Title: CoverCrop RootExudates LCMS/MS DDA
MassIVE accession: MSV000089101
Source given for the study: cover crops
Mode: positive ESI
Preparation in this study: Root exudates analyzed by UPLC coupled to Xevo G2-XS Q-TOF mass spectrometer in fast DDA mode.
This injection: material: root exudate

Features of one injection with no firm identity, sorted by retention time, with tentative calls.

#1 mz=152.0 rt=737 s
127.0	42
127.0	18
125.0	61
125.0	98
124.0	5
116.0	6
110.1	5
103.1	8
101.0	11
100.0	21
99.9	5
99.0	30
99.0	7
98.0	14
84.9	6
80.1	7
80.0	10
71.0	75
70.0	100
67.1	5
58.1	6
Likely inorganic or metal-containing ion.

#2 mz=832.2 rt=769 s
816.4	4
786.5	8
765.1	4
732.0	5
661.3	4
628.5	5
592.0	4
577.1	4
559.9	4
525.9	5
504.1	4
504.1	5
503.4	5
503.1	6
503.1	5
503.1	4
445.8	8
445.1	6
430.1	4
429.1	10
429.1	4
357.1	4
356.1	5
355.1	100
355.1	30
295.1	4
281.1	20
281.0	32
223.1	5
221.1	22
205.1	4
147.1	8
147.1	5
Likely siloxane background ion. This scan alone may not settle the call.

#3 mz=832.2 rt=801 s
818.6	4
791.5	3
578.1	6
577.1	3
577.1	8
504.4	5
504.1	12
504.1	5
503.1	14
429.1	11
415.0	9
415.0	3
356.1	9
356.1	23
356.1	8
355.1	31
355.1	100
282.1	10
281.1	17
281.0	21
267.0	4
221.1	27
Likely siloxane background ion. This scan alone may not settle the call.

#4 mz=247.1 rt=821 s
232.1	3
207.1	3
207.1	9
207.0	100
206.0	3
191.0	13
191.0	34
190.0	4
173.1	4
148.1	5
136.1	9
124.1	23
Likely siloxane background ion.

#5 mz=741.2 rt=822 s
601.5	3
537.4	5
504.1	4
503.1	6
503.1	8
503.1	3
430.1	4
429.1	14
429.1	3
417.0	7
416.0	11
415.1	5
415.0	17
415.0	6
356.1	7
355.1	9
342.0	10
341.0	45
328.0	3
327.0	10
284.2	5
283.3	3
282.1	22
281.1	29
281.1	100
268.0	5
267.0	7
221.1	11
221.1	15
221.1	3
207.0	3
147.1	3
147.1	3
Likely siloxane background ion. This scan alone may not settle the call.

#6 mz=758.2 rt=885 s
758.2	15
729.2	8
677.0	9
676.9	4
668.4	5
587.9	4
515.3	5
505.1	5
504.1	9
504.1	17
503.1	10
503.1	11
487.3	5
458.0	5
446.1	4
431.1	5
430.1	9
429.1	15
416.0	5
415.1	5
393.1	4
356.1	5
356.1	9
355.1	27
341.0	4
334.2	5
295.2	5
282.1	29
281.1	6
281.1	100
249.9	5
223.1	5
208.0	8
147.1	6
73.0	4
Likely siloxane background ion. This scan alone may not settle the call.

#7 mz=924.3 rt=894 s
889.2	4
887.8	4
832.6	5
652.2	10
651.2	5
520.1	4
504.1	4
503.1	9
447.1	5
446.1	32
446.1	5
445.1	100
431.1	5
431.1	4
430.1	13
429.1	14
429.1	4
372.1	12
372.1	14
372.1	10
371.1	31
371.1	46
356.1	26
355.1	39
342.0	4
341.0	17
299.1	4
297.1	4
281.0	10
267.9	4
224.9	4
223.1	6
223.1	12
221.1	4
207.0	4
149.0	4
Likely siloxane background ion. This scan alone may not settle the call.

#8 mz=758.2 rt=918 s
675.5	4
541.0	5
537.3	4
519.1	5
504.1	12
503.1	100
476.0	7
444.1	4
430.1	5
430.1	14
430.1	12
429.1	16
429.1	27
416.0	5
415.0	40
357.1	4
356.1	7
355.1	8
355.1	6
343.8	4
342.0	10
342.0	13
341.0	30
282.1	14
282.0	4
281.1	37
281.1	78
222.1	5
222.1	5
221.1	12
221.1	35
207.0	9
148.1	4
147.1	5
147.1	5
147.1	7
Likely siloxane background ion. This scan alone may not settle the call.

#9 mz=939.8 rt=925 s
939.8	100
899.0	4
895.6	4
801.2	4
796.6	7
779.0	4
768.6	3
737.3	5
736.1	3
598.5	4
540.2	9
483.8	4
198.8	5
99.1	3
Tentative composition C63H103O5+. This scan alone may not settle the call.

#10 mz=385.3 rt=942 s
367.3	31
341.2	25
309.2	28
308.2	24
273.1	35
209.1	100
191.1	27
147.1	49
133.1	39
Tentative composition C27H33N2+.

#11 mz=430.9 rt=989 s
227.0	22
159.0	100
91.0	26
Likely inorganic or metal-containing ion.

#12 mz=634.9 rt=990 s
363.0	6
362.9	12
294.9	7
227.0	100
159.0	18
Likely inorganic or metal-containing ion.

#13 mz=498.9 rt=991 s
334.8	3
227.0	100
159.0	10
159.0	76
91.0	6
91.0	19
Likely inorganic or metal-containing ion.

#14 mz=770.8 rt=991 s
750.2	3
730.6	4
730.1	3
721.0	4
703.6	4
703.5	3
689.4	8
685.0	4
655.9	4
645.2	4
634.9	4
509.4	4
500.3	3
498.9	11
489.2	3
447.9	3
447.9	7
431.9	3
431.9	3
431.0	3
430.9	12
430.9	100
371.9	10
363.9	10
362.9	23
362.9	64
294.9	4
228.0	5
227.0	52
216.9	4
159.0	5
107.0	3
Probably not a sample metabolite as such: salt cluster ion, C11H7O18F6Na10+. This scan alone may not settle the call.

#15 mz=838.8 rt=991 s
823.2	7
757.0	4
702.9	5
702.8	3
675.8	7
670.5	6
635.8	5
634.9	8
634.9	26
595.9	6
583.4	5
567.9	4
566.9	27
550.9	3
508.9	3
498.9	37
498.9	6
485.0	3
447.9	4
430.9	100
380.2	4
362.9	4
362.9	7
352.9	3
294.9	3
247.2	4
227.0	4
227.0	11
Probably not a sample metabolite as such: salt cluster ion, C12H8O20F6Na11+.

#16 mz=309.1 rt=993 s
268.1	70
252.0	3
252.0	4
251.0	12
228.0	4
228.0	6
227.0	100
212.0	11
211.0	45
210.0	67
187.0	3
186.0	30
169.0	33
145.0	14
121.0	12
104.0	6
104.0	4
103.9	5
Likely inorganic or metal-containing ion. This scan alone may not settle the call.
